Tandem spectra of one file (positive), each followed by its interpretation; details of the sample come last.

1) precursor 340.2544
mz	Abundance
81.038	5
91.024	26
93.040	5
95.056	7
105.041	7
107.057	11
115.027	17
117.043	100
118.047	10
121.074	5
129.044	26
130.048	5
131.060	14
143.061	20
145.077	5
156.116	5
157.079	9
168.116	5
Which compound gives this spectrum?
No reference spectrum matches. No confident formula. Small ions: 131.060 C8H7N2+, 129.044 C8H5N2+. RT = 3.9 min

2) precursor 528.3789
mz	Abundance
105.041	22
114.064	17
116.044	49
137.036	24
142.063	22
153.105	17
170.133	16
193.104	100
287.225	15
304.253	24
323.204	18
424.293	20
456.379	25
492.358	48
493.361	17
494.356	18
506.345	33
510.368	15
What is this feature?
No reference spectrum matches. No confident formula. Mass differences fit H2O to 510.368, 2 H2O to 492.358. RT = 4.2 min

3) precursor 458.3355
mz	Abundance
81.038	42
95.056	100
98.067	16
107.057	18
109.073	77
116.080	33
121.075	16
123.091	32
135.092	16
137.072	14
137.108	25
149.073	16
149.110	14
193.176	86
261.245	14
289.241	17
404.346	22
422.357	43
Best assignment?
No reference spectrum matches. No confident formula. Mass differences fit HCl to 422.357. Small ions: 137.108 C8H13N2+, 135.092 C8H11N2+. RT = 4.3 min

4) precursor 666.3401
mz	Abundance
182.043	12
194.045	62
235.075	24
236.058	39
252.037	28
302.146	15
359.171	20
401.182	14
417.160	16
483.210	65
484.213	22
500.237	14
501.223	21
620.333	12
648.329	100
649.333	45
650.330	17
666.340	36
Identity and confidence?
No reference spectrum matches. No confident formula. Mass differences fit H2O to 648.329, CH2O2 to 620.333. RT = 4.3 min

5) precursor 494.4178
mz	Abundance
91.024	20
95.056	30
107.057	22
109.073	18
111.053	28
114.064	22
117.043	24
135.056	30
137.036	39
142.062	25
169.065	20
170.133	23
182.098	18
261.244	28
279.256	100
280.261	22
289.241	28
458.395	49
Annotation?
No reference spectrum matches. No confident formula. Mass differences fit 2 H2O to 458.395. RT = 4.4 min

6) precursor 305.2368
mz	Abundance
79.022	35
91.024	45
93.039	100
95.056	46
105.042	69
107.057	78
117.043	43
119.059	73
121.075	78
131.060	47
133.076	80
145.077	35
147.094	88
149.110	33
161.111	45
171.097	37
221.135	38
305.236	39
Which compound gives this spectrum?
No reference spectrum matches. No confident formula. RT = 4.5 min

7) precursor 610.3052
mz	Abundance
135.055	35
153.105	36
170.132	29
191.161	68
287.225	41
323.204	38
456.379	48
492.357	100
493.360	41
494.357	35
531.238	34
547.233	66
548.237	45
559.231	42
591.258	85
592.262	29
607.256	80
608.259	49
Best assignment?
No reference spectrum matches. No confident formula. RT = 4.5 min

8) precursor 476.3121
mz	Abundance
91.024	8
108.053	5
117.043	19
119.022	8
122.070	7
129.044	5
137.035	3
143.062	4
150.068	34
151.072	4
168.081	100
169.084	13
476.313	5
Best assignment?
Fragments: 168.081 C12H10N+, 129.044 C8H5N2+. Best ion formula, uncertain: C26H42N3O5+. RT = 4.5 min.
Structure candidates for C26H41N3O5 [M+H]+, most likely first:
- CC(C)CC(C=O)NC(=O)C(CC(C)C)NC(=O)C(CC(C)C)NC(=O)OCc1ccccc1 0.11
- CNC(=N)NC1CCCC2CCC(C(O)CC(CCc3ccc(O)c(OC)c3)OC(C)=O)CC21 0.03
- something else 0.86

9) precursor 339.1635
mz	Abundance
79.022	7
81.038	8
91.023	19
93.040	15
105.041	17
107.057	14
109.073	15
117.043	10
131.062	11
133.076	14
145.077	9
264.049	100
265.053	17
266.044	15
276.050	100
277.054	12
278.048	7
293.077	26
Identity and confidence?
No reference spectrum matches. No confident formula. Small ions: 133.076 C8H9N2+. RT = 4.7 min

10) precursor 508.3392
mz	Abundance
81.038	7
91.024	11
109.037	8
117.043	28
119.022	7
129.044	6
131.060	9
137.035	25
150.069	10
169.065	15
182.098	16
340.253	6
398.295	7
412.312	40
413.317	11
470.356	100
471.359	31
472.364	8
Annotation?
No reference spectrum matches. No confident formula. Small ions: 131.060 C8H7N2+, 129.044 C8H5N2+. RT = 4.7 min

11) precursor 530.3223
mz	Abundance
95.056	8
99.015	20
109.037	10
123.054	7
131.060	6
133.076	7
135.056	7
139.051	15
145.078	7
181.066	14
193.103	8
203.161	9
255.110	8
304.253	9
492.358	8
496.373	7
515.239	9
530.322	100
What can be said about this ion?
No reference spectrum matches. No confident formula. Small ions: 139.051 C6H7N2O2+, 133.076 C8H9N2+, 131.060 C8H7N2+. RT = 4.7 min

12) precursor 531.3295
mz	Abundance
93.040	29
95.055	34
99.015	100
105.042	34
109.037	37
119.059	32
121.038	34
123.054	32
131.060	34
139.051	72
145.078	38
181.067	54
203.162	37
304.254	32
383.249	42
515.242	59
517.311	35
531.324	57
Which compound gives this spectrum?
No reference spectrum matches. No confident formula. Small ions: 131.060 C8H7N2+. RT = 4.7 min

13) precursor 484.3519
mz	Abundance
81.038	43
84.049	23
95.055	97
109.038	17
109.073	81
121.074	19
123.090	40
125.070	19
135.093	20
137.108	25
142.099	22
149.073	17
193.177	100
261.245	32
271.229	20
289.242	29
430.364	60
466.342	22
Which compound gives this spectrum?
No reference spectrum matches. No confident formula. Mass differences fit H2O to 466.342. Small ions: 137.108 C8H13N2+. RT = 4.8 min

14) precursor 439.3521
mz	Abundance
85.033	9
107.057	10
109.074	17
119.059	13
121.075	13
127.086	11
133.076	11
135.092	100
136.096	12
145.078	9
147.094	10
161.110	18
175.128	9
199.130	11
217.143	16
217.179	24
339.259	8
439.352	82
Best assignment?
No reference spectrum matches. No confident formula. Small ions: 135.092 C8H11N2+, 133.076 C8H9N2+, 127.086 C6H11N2O+. RT = 4.8 min

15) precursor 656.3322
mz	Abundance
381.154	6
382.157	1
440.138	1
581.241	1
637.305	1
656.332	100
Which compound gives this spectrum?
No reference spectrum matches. No confident formula. RT = 4.9 min

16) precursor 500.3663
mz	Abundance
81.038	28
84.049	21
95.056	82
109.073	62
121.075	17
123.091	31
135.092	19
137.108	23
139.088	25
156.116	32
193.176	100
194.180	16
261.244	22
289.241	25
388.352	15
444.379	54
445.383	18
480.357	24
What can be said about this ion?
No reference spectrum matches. No confident formula. Small ions: 135.092 C8H11N2+. RT = 5.0 min

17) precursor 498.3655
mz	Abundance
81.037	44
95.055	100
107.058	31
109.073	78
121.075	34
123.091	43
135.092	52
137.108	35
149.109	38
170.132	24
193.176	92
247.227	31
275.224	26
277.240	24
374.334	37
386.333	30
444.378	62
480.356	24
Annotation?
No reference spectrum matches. No confident formula. Small ions: 137.108 C8H13N2+, 135.092 C8H11N2+. RT = 5.1 min

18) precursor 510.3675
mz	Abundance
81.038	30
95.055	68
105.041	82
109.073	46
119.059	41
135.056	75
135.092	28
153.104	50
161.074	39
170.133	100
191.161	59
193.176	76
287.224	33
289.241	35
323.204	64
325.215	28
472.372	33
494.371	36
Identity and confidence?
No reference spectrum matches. No confident formula. Small ions: 135.092 C8H11N2+. RT = 5.2 min

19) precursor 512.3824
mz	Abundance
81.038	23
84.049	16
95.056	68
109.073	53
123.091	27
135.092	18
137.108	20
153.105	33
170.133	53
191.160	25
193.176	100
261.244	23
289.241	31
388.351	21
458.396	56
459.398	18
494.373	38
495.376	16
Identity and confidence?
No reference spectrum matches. No confident formula. Small ions: 137.108 C8H13N2+, 135.092 C8H11N2+. RT = 5.2 min

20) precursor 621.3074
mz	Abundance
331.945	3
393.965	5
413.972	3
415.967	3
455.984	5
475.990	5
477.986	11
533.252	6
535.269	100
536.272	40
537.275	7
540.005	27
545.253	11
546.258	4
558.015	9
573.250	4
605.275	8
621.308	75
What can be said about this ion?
Best ion formula, uncertain: C37H41N4O5+. Another ion of the same compound would help confirm this. RT = 5.3 min

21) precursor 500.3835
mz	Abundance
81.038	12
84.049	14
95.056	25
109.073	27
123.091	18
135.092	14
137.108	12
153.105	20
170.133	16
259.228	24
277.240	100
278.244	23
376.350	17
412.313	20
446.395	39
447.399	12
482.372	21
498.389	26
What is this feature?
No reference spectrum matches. No confident formula. Mass differences fit H2O to 482.372. RT = 5.3 min

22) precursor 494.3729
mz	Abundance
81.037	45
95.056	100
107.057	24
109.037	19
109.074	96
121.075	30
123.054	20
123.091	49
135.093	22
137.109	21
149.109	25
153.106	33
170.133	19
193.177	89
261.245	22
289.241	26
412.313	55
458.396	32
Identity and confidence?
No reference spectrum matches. No confident formula. Mass differences fit HCl to 458.396. RT = 5.3 min

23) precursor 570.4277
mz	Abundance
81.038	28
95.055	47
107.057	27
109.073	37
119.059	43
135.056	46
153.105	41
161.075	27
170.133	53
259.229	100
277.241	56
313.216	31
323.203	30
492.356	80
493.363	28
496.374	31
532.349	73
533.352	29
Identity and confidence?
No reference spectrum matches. No confident formula. RT = 5.5 min

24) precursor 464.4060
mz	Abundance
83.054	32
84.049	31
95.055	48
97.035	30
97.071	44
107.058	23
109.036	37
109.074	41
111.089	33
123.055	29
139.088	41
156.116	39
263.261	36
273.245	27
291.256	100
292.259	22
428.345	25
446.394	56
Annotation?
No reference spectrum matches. No confident formula. Mass differences fit H2O to 446.394. RT = 5.5 min

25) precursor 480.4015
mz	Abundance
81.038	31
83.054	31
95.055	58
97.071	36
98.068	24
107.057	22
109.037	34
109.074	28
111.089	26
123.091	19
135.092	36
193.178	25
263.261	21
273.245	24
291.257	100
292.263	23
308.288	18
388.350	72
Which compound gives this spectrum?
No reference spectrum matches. No confident formula. Small ions: 135.092 C8H11N2+, 123.091 C7H11N2+. RT = 5.6 min

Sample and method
Species: Moorena bouillonii
MS platform: impact HD
Study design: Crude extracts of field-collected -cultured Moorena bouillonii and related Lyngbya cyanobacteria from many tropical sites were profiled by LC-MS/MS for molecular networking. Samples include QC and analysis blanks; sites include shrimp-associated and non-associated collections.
Run details: material: cyanobacterial biomass; shrimp association: nonshrimp; setting: Guam; extract: dichloromethane-methanol (2:1); latitude and longitude as deposited: 13.44 N, 144.64 E
Dataset: Moorena bouillonii extracts
